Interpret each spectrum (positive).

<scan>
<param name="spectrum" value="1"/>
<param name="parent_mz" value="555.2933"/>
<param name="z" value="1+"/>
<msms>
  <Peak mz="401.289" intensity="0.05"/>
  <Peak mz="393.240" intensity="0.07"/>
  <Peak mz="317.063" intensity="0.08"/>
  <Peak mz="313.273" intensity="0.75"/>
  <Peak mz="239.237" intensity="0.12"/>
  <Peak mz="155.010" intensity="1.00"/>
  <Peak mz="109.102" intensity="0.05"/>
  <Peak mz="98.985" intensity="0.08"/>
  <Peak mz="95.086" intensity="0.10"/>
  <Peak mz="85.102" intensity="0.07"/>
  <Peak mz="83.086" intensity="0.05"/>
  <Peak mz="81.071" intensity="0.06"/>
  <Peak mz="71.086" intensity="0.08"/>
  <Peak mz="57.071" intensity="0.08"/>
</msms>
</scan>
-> Probably LPI 16:0, C25H49O12P, as [M+H-H2O]+. Eluted at 6.3 min.

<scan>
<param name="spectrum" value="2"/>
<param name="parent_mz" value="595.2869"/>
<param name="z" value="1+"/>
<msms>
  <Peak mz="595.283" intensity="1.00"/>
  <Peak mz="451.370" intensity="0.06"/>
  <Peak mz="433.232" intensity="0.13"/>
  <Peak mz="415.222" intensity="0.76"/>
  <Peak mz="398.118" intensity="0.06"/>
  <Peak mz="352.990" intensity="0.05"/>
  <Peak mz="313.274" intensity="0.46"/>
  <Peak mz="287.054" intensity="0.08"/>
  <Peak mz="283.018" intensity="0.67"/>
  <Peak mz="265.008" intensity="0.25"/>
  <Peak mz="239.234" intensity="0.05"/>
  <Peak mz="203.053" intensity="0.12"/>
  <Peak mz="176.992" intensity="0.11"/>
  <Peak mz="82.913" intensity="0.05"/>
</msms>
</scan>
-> Precursor loses C6H10O5 to 433.232, C6H12O6 to 415.222. Probably LPI 16:0, C25H49O12P, as [M+Na]+. Eluted at 6.2 min.

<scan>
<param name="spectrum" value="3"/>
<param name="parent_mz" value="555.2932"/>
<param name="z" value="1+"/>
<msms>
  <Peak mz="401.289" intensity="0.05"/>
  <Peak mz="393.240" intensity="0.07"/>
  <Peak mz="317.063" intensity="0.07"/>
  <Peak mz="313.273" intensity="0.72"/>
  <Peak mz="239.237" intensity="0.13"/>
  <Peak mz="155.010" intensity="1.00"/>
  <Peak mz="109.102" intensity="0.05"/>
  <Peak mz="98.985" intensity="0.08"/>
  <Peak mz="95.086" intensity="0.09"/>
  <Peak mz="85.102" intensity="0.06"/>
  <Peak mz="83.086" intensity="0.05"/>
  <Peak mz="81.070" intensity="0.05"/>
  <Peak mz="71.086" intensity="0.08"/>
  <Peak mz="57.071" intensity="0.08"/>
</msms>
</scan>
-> Probably LPI 16:0, C25H49O12P, as [M+H-H2O]+. Eluted at 6.3 min.

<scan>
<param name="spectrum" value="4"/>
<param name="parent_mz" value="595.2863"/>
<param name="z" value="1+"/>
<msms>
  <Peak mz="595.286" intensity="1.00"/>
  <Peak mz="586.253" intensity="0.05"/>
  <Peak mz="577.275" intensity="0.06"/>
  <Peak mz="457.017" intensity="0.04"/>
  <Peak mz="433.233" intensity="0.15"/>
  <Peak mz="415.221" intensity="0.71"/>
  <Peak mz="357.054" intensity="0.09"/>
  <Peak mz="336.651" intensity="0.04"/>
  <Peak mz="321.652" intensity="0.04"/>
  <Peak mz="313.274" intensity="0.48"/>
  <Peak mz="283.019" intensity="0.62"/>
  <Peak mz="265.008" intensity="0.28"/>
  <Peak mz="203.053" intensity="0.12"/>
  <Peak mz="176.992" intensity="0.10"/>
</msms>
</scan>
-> Precursor loses C6H10O5 to 433.233, C6H12O6 to 415.221. Probably LPI 16:0, C25H49O12P, as [M+Na]+. Eluted at 6.2 min.

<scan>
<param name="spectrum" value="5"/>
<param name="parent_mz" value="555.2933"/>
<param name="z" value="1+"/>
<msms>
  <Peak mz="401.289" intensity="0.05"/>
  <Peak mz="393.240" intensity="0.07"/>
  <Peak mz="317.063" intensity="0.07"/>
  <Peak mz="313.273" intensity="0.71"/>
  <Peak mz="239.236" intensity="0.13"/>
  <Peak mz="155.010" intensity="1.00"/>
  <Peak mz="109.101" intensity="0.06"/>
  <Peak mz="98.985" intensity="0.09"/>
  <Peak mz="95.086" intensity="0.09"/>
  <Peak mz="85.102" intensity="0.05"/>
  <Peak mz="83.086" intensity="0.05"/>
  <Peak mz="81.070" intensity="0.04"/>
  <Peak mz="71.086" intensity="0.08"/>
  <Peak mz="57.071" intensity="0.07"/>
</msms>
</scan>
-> Probably LPI 16:0, C25H49O12P, as [M+H-H2O]+. Eluted at 6.3 min.

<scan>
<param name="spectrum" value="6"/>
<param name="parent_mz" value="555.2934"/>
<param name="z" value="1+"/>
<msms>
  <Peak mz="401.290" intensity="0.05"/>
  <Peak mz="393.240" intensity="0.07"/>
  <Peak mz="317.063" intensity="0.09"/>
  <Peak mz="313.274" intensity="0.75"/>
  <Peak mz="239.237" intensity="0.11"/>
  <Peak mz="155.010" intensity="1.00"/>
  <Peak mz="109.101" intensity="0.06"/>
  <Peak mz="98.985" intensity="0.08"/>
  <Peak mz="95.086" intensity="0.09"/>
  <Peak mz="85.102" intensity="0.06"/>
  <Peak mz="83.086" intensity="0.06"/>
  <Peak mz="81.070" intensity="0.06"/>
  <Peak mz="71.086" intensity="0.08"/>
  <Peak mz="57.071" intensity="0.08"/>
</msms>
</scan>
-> Probably LPI 16:0, C25H49O12P, as [M+H-H2O]+. Eluted at 6.2 min.

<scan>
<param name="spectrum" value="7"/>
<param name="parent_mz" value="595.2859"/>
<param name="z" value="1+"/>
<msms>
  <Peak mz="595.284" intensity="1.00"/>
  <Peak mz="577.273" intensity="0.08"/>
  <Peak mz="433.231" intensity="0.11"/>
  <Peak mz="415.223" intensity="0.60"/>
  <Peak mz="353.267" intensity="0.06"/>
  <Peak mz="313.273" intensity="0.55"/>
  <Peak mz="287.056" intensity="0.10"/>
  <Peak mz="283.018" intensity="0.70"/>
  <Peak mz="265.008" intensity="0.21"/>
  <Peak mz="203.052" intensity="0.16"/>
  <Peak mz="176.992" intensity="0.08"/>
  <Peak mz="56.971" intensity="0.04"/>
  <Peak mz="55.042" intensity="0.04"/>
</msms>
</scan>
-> Precursor loses C6H12O6 to 415.223. Probably LPI 16:0, C25H49O12P, as [M+Na]+. Eluted at 6.1 min.

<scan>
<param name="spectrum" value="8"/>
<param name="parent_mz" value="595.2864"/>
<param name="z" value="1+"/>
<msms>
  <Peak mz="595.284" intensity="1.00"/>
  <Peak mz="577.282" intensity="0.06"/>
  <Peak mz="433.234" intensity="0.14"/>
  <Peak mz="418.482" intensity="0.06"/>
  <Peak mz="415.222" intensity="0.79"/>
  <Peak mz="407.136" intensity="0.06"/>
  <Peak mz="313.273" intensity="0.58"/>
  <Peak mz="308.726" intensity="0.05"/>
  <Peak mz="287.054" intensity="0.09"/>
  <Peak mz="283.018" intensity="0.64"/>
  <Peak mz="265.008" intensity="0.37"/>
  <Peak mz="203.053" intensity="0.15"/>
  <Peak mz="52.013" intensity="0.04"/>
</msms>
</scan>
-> Precursor loses C6H10O5 to 433.234, C6H12O6 to 415.222. Probably LPI 16:0, C25H49O12P, as [M+Na]+. Eluted at 6.2 min.

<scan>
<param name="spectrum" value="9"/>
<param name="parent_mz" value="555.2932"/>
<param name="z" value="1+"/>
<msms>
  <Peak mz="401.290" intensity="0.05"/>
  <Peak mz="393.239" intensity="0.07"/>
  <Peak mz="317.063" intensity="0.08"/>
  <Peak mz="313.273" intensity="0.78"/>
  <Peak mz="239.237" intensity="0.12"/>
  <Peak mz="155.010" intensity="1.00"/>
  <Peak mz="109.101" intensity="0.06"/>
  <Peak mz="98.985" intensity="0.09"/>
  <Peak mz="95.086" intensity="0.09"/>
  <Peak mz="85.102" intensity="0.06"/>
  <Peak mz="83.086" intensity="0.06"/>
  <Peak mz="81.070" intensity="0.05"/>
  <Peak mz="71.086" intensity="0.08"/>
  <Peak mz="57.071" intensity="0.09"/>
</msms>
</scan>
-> Probably LPI 16:0, C25H49O12P, as [M+H-H2O]+. Eluted at 6.3 min.

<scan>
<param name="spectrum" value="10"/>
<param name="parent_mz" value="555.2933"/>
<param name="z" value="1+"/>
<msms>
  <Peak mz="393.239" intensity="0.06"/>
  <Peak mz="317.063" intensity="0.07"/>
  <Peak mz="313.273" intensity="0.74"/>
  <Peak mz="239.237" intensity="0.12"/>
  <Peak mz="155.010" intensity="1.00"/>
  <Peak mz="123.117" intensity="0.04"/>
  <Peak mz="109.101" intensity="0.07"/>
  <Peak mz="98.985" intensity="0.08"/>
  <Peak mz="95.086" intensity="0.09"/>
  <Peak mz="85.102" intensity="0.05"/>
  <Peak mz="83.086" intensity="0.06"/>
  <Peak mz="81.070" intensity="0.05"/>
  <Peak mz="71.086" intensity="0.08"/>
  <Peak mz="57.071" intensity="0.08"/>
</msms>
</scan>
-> Probably LPI 16:0, C25H49O12P, as [M+H-H2O]+. Eluted at 6.3 min.

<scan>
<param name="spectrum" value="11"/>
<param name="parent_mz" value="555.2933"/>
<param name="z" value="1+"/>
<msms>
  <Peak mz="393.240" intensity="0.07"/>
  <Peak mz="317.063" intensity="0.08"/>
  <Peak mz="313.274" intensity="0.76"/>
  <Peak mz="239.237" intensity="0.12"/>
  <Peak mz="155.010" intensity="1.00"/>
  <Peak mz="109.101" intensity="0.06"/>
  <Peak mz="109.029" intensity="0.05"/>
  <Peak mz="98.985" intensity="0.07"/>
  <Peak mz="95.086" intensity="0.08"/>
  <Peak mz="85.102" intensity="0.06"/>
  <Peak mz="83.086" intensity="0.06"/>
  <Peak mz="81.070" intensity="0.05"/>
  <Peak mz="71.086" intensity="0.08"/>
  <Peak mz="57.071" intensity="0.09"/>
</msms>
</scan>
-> Probably LPI 16:0, C25H49O12P, as [M+H-H2O]+. Eluted at 6.3 min.

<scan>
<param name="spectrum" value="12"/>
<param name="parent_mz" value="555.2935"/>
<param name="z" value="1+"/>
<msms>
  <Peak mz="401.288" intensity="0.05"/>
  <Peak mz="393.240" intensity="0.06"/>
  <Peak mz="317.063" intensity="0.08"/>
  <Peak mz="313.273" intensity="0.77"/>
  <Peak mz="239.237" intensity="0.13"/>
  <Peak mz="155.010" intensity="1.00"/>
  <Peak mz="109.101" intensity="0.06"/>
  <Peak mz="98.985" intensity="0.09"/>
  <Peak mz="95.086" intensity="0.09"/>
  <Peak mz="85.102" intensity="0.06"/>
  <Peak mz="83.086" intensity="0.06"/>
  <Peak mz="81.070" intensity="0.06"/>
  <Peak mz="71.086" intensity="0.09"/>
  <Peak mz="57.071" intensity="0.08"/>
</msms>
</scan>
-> Probably LPI 16:0, C25H49O12P, as [M+H-H2O]+. Eluted at 6.2 min.

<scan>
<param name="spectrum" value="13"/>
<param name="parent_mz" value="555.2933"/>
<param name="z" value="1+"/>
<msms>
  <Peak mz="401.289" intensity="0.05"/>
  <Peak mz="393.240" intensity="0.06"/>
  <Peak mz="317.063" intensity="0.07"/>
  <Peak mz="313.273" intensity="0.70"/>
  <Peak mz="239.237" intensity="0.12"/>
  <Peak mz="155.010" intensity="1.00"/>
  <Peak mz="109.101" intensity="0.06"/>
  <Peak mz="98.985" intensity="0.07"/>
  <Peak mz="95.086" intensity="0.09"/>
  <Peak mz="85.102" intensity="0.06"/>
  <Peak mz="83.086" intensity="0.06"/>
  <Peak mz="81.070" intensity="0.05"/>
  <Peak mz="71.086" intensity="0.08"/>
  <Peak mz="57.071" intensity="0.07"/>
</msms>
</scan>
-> Probably LPI 16:0, C25H49O12P, as [M+H-H2O]+. Eluted at 6.2 min.

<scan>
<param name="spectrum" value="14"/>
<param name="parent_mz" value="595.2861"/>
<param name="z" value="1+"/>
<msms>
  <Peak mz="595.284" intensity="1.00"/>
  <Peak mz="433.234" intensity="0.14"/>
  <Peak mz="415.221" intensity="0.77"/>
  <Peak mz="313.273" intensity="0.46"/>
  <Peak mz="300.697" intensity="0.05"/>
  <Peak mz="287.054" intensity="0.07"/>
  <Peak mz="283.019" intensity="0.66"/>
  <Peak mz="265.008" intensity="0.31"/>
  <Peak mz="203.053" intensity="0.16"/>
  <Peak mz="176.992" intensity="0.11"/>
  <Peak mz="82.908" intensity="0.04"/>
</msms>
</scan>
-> Precursor loses C6H10O5 to 433.234, C6H12O6 to 415.221. Probably LPI 16:0, C25H49O12P, as [M+Na]+. Eluted at 6.2 min.

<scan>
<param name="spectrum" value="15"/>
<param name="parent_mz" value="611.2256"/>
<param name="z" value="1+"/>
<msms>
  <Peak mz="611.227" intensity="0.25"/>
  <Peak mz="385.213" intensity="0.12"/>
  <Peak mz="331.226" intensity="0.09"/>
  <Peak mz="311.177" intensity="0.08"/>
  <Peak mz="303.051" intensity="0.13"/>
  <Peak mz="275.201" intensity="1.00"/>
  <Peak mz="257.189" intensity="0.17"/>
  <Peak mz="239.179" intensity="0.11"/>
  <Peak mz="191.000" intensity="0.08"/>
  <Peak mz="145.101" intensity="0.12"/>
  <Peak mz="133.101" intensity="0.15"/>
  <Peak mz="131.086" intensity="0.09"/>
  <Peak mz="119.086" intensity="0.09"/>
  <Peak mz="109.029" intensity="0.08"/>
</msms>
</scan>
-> By mass alone: 145.101 C11H13+, 133.101 C10H13+, 131.086 C10H11+, 119.086 C9H11+, 109.029 C6H5O2+. Eluted at 6.2 min.

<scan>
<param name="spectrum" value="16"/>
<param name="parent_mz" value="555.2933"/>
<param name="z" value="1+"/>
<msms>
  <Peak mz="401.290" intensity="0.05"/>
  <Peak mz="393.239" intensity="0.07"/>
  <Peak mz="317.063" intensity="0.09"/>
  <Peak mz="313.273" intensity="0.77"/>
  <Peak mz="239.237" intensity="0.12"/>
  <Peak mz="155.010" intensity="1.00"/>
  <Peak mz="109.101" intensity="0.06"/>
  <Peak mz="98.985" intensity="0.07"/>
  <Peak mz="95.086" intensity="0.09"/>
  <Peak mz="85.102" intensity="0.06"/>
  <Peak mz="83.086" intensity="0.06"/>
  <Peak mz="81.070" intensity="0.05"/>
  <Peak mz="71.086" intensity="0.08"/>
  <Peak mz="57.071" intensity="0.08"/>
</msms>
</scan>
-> Probably LPI 16:0, C25H49O12P, as [M+H-H2O]+. Eluted at 6.3 min.

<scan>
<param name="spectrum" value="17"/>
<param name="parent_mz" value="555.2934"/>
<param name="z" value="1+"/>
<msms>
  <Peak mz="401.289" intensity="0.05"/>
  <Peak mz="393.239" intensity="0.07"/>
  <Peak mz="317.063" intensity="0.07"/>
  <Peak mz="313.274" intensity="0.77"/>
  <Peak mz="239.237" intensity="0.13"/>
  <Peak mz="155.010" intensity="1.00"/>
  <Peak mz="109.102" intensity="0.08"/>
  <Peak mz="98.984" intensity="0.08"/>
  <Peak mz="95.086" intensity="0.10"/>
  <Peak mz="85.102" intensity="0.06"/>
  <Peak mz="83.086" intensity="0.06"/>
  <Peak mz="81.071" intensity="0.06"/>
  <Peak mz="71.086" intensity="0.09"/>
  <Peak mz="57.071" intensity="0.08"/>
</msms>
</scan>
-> Probably LPI 16:0, C25H49O12P, as [M+H-H2O]+. Eluted at 6.1 min.

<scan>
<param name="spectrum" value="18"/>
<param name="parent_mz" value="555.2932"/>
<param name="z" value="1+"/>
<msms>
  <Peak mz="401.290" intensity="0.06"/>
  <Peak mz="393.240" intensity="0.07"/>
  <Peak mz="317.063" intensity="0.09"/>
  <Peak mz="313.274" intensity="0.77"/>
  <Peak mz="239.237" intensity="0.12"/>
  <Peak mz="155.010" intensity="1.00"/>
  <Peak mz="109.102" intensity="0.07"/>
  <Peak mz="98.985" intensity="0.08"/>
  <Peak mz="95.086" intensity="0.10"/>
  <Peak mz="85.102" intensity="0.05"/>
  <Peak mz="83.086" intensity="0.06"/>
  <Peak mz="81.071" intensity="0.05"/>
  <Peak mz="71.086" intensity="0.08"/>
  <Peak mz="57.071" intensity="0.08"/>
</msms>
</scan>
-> Probably LPI 16:0, C25H49O12P, as [M+H-H2O]+. Eluted at 6.3 min.

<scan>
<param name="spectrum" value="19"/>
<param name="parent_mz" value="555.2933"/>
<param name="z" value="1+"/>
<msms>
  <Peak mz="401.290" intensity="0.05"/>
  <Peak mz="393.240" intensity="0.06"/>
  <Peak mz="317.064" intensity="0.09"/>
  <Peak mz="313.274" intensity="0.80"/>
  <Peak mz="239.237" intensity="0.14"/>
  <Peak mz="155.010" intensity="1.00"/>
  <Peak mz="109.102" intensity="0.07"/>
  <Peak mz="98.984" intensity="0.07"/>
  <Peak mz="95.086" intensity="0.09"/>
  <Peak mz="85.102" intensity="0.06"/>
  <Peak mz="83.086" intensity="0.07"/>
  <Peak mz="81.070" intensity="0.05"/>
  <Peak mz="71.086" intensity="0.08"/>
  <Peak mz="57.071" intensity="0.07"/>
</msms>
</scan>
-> Probably LPI 16:0, C25H49O12P, as [M+H-H2O]+. Eluted at 6.2 min.

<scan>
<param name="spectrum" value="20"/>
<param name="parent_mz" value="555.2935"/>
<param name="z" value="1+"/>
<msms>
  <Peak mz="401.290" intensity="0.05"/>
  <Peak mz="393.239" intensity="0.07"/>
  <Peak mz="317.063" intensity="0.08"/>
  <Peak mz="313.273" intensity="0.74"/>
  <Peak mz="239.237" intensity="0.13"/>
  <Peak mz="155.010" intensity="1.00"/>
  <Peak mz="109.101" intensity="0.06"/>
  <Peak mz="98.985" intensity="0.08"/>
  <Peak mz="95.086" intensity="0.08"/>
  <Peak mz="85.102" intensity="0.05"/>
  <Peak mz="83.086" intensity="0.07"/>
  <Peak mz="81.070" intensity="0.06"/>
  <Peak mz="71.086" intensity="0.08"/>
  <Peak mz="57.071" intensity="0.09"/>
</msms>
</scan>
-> Probably LPI 16:0, C25H49O12P, as [M+H-H2O]+. Eluted at 6.1 min.

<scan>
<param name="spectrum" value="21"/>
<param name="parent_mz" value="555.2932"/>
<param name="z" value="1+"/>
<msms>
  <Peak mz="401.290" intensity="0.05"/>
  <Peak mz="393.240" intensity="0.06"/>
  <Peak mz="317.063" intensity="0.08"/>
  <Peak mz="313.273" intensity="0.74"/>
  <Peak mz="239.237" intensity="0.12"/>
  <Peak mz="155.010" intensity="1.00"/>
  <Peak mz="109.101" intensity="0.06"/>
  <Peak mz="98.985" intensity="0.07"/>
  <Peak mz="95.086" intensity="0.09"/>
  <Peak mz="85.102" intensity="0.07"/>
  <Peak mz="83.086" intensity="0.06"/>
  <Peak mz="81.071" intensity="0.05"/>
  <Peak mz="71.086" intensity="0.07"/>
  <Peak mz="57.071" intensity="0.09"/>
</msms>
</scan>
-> Probably LPI 16:0, C25H49O12P, as [M+H-H2O]+. Eluted at 6.3 min.

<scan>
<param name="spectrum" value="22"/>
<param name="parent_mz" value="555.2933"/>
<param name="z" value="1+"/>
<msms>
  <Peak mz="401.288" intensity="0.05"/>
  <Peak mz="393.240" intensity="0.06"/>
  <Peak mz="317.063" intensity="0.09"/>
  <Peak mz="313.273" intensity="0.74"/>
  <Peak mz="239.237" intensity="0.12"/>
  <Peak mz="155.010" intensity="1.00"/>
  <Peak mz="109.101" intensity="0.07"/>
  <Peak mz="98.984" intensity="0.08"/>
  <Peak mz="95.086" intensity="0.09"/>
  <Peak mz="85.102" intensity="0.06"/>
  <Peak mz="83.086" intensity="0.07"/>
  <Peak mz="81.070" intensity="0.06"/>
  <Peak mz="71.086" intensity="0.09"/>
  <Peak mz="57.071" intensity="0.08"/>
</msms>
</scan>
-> Probably LPI 16:0, C25H49O12P, as [M+H-H2O]+. Eluted at 6.2 min.

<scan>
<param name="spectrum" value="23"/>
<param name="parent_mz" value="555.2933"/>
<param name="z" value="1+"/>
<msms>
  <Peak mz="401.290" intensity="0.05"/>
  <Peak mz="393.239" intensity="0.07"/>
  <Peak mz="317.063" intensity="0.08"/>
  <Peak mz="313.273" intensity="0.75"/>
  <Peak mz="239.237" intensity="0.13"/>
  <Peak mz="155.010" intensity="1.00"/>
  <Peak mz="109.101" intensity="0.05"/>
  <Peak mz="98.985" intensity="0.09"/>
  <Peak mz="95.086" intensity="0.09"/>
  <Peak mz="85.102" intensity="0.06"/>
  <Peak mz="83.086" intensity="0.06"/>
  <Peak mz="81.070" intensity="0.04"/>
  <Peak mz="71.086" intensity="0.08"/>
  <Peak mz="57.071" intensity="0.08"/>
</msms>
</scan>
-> Probably LPI 16:0, C25H49O12P, as [M+H-H2O]+. Eluted at 6.2 min.

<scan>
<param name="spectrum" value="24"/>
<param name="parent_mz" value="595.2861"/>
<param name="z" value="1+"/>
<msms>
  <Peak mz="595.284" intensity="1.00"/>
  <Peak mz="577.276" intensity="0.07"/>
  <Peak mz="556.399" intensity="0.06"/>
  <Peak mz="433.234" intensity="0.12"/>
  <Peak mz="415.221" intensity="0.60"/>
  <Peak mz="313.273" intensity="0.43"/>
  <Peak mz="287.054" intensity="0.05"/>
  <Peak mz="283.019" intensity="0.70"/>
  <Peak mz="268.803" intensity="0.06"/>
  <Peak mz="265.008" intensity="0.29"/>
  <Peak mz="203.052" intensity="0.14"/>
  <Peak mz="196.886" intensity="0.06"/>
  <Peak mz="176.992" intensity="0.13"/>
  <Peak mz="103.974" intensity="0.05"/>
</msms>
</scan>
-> Precursor loses C6H10O5 to 433.234, C6H12O6 to 415.221. Probably LPI 16:0, C25H49O12P, as [M+Na]+. Eluted at 6.2 min.

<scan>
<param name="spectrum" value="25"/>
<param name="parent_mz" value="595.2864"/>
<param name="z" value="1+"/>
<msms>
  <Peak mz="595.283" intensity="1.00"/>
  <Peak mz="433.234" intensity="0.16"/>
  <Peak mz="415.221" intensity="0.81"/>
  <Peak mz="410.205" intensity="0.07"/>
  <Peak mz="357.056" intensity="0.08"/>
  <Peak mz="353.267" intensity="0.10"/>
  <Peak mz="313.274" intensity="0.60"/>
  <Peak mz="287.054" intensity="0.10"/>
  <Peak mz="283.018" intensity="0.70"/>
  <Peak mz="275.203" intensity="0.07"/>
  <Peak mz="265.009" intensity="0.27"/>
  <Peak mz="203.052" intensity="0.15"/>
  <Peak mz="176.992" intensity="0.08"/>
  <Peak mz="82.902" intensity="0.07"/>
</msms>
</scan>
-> Precursor loses C6H10O5 to 433.234, C6H12O6 to 415.221. Probably LPI 16:0, C25H49O12P, as [M+Na]+. Eluted at 6.2 min.

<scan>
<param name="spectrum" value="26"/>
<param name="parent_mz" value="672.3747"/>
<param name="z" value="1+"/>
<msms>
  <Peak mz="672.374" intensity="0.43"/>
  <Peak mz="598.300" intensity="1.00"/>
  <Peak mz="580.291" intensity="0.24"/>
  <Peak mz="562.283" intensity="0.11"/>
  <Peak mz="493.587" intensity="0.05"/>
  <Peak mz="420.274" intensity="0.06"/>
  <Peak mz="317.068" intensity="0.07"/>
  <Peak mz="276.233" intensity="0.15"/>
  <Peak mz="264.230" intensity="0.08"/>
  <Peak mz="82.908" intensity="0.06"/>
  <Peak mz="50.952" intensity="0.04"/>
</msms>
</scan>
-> Ion formula probably C34H56NO12+. The selected precursor is its M+2 isotope peak. Eluted at 6.3 min.

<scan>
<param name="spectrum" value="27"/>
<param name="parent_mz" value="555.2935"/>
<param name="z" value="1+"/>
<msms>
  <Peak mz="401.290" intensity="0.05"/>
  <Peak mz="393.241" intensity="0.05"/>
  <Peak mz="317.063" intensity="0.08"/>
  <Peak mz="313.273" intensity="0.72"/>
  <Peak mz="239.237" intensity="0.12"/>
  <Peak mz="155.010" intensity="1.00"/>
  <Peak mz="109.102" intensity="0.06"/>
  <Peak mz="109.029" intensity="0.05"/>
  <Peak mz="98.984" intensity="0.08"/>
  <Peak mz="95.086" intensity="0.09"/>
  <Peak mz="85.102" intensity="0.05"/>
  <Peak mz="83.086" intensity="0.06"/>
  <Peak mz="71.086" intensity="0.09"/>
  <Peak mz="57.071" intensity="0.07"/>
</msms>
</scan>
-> Probably LPI 16:0, C25H49O12P, as [M+H-H2O]+. Eluted at 6.2 min.

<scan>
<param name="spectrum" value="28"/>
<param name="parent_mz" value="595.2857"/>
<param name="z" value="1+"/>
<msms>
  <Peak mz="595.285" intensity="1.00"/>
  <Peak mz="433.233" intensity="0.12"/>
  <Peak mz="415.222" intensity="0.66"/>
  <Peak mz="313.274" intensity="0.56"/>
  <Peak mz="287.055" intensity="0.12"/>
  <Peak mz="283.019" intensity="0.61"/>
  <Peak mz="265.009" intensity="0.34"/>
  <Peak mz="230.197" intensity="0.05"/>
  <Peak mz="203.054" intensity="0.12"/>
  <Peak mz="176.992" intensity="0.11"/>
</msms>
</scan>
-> Precursor loses C6H10O5 to 433.233, C6H12O6 to 415.222. Probably LPI 16:0, C25H49O12P, as [M+Na]+. Eluted at 6.3 min.

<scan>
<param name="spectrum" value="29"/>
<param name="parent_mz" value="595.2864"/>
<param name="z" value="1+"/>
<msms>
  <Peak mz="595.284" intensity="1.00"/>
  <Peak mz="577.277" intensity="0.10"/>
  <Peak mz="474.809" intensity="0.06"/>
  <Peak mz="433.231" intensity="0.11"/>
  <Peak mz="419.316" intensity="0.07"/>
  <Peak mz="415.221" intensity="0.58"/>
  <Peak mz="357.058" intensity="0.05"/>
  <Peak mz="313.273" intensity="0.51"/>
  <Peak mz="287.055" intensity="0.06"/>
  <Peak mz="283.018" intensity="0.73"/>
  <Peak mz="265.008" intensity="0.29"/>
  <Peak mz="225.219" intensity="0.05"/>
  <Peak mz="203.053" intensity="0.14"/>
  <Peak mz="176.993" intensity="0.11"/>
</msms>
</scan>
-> Precursor loses H2O to 577.277, C6H12O6 to 415.221. Probably LPI 16:0, C25H49O12P, as [M+Na]+. Eluted at 6.2 min.

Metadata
Species: Neptunia lutea
Mass spectrometer: Orbitrap Fusion
Study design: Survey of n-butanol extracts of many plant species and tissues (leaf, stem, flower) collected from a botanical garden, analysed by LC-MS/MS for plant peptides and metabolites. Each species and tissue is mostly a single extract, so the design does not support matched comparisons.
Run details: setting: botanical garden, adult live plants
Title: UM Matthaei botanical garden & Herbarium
